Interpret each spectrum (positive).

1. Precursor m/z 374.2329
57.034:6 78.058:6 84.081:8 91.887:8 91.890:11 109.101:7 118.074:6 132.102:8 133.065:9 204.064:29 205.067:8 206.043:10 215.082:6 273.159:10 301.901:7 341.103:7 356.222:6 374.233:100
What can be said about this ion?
Best ion formula, uncertain: C22H32NO4+. Another ion of the same compound would help confirm this. Observed at 186 s.

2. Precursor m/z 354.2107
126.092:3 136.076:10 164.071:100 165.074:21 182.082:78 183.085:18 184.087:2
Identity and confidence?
Best ion formula, uncertain: C18H29N2O5+. The selected precursor is its M+1 isotope peak. Estimated probability 0.53. Observed at 199 s.

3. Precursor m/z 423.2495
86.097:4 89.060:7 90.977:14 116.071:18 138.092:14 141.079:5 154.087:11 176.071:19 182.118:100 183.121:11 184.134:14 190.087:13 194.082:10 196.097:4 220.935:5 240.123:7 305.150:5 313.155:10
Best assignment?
By mass alone: 154.087 C8H12NO2+, 138.092 C8H12NO+, 116.071 C5H10NO2+, 89.060 C4H9O2+. Ranked ion formulas (unconfirmed): C22H35N2O6+, score 0.20. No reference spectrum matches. Observed at 209 s.

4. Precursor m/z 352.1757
101.060:6[C5H9O2+] 107.049:5[C7H7O+] 116.071:9[C5H10NO2+] 124.076:100[C7H10NO+] 125.079:4 143.082:6 159.092:5 164.071:21[C9H10NO2+] 167.034:5[C8H7O4+] 185.045:6[C8H9O5+] 188.071:16[C11H10NO2+] 205.097:7 210.059:9 210.113:5[C11H16NO3+] 211.145:11 213.076:4 306.134:5[C16H20NO5+ loss of C2H6O] 352.175:5[C18H26NO6+ (precursor)]
Annotation?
Best ion formula, uncertain: C18H26NO6+. Estimated probability 0.59. Observed at 211 s.
Ranked candidates for C18H25NO6 [M+H]+: Angularine, C=C1CC(=CC)C(=O)OC2CCN3CC(O)C(COC(=O)C1(C)O)C23, p=0.38; other, p=0.62

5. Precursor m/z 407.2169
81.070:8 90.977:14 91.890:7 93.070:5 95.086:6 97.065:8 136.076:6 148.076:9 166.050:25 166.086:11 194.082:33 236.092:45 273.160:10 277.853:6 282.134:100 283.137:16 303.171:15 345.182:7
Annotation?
By mass alone: 136.076 C8H10NO+, 97.065 C6H9O+, 95.086 C7H11+, 93.070 C7H9+, 81.070 C6H9+. No confident formula. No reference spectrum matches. Observed at 233 s.

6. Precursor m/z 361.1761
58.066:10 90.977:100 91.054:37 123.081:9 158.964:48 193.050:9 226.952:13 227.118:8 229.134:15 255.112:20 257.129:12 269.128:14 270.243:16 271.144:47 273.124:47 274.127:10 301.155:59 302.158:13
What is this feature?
Mass differences fit C2H4O2 to 301.155, C5H8O4 to 229.134. By mass alone: 123.081 C8H11O+, 91.054 C7H7+, 58.066 C3H8N+. Commonly read as 91.054 (benzyl or tropylium), though other structures fit. No confident formula. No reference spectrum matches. Observed at 251 s.

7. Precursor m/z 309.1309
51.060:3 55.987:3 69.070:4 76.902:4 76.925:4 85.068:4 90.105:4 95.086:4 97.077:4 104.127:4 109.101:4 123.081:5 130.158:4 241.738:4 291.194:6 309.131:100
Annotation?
Best ion formula, uncertain: C14H22NaO6+. Another ion of the same compound would help confirm this. Observed at 259 s.

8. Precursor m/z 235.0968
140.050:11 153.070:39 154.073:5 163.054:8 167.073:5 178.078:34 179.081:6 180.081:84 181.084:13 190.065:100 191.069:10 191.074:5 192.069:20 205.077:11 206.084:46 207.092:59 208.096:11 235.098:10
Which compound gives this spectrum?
C14H11N4+; most likely C14H10N4 as [M+H]+. No structure assigned. Observed at 270 s.

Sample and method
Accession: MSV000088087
